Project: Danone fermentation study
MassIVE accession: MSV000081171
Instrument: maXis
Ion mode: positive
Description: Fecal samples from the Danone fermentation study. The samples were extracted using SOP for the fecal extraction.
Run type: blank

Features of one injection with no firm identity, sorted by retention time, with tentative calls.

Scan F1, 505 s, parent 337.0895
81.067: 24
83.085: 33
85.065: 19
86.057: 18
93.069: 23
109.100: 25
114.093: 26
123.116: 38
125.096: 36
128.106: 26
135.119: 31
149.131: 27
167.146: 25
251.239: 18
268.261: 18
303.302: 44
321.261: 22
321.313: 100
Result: Low-mass fragments fit 125.096 C8H13O+, 123.116 C9H15+, 93.069 C7H9+, 85.065 C5H9O+, 83.085 C6H11+. Formula: undetermined. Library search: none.

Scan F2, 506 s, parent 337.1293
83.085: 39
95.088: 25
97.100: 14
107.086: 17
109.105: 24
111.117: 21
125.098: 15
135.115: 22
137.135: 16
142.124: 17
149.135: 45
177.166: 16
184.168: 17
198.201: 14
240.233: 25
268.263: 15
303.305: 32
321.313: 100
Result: Low-mass fragments fit 111.117 C8H15+, 107.086 C8H11+, 97.100 C7H13+, 83.085 C6H11+. Formula: undetermined. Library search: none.

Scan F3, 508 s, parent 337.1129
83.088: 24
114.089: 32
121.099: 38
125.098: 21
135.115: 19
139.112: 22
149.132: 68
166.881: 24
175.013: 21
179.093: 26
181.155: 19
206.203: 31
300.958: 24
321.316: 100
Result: Formula: undetermined. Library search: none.

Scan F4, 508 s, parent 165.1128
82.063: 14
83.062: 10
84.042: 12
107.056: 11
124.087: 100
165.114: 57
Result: Tentative composition C8H13N4+. Estimated probability 0.89.
Assigned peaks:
124.087 = C6H10N3+ (C2H3N lost)
165.114 = precursor

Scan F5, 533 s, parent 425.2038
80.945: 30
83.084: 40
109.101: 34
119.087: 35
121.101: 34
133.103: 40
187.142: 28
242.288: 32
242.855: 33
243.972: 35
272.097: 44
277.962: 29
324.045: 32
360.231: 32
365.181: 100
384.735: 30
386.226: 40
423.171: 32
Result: Mass differences fit C2H4O2 to 365.181. Low-mass fragments fit 121.101 C9H13+, 109.101 C8H13+. Formula: undetermined. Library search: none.

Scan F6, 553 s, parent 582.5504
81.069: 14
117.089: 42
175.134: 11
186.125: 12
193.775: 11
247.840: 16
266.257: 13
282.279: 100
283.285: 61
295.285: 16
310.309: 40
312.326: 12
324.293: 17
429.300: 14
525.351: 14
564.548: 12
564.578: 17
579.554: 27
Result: Low-mass fragments fit 81.069 C6H9+. Formula: undetermined. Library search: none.

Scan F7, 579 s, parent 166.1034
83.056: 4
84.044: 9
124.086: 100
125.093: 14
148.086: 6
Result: Formula: undetermined. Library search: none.

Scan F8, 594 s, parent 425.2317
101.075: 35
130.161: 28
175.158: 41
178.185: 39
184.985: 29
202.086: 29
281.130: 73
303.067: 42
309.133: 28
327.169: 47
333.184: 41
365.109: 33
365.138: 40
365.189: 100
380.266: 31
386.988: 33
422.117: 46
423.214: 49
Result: Formula: undetermined. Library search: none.

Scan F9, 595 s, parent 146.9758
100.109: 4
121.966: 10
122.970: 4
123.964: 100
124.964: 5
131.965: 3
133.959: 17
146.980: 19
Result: Likely inorganic or metal-containing ion. Estimated probability 0.80.

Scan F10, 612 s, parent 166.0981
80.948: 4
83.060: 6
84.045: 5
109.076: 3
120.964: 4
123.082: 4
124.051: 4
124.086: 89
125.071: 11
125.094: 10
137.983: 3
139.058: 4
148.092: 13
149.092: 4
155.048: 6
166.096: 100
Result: Mass differences fit C2H2O to 124.086. Low-mass fragments fit 124.086 C6H10N3+, 84.045 C4H6NO+, 83.060 C4H7N2+. Tentative formulas, best first: C8H12N3O+ (score 0.24, explains 58%). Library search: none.
